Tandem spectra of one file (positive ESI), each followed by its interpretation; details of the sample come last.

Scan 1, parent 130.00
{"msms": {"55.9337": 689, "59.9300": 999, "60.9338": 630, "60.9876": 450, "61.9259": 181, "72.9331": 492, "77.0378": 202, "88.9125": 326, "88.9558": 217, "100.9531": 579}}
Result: Likely inorganic or metal-containing ion. This scan alone may not settle the call. Estimated probability 0.78. Elutes at 648 s.

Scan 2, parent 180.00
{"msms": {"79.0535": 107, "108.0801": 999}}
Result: Likely inorganic or metal-containing ion. This scan alone may not settle the call. Estimated probability 0.78. Elutes at 648 s.

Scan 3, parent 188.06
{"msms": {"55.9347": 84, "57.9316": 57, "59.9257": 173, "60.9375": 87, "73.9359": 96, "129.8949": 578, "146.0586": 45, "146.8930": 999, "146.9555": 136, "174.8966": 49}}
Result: Likely inorganic or metal-containing ion. Estimated probability 0.80. Elutes at 649 s.

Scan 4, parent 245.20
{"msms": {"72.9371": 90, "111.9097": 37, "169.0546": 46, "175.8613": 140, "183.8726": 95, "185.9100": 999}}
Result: Likely inorganic or metal-containing ion. This scan alone may not settle the call. Estimated probability 0.78. Elutes at 648 s.

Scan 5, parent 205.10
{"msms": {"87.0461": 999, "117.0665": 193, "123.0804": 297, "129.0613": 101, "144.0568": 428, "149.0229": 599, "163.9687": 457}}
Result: Likely inorganic or metal-containing ion. This scan alone may not settle the call. Estimated probability 0.78. The spectrum may be mixed. Elutes at 650 s.

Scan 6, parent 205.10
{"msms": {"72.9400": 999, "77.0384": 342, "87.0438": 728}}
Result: Likely inorganic or metal-containing ion. This scan alone may not settle the call. Estimated probability 0.78. Elutes at 648 s.

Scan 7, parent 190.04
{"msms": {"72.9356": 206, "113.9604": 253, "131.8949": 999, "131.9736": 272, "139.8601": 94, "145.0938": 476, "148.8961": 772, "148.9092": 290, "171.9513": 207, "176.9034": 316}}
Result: Likely inorganic or metal-containing ion. This scan alone may not settle the call. Estimated probability 0.78. Elutes at 649 s.

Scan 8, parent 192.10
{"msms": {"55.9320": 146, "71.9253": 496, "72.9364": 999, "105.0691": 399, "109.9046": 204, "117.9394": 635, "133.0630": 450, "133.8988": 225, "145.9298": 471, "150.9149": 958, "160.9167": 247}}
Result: Likely inorganic or metal-containing ion. This scan alone may not settle the call. Estimated probability 0.78. Elutes at 650 s.

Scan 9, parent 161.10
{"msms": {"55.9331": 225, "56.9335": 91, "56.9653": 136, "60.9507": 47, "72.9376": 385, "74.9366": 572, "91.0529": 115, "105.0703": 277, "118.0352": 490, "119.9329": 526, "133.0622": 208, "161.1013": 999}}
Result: Likely inorganic or metal-containing ion. This scan alone may not settle the call. Estimated probability 0.78. Elutes at 650 s.

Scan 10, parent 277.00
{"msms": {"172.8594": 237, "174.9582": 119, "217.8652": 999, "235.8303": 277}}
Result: Likely inorganic or metal-containing ion. This scan alone may not settle the call. Estimated probability 0.78. Elutes at 650 s.

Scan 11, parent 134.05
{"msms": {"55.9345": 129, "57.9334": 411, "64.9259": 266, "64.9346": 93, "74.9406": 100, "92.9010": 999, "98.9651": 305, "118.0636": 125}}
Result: Likely inorganic or metal-containing ion. Estimated probability 0.80. Elutes at 649 s.

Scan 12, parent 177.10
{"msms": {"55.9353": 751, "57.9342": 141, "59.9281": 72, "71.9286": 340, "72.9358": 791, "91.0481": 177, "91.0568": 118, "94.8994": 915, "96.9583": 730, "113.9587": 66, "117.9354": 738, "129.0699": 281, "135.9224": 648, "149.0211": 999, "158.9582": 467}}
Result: Likely inorganic or metal-containing ion. This scan alone may not settle the call. Estimated probability 0.78. Elutes at 648 s.

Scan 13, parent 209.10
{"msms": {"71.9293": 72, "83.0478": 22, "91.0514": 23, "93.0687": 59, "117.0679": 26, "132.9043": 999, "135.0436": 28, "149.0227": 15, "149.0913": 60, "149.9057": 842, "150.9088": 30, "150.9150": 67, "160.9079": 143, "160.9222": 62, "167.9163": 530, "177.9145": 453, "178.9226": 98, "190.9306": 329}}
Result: Likely inorganic or metal-containing ion. Estimated probability 0.80. Elutes at 648 s.

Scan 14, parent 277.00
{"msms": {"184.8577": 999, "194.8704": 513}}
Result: Likely inorganic or metal-containing ion. This scan alone may not settle the call. Estimated probability 0.78. Elutes at 648 s.

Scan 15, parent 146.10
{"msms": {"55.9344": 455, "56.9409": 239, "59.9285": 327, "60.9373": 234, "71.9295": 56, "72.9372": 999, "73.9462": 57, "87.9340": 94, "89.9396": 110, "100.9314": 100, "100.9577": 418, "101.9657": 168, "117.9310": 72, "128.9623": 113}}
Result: Likely inorganic or metal-containing ion. Estimated probability 0.80. Elutes at 650 s.

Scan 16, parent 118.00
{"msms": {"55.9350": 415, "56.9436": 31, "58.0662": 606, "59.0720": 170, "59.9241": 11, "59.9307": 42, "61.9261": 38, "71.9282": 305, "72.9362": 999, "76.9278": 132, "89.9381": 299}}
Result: Likely inorganic or metal-containing ion. Estimated probability 0.80. Elutes at 648 s.

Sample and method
Organism: Mus musculus
Instrument: ABI Sciex 5600 TripleTOF
Preparation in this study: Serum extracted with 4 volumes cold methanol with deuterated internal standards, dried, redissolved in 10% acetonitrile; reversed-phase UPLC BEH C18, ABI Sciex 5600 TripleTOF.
Study design: Mouse serum tryptophan metabolites were measured to test whether their levels depend on AHR and CYP1A1 expression. Serum from wild type, Ahr heterozygous and Ahr knockout mice on chow was compared, and wild type mice with or without PCB126 exposure were also compared.
Genotype: wild type
Material: serum
Treatment: untreated control
Run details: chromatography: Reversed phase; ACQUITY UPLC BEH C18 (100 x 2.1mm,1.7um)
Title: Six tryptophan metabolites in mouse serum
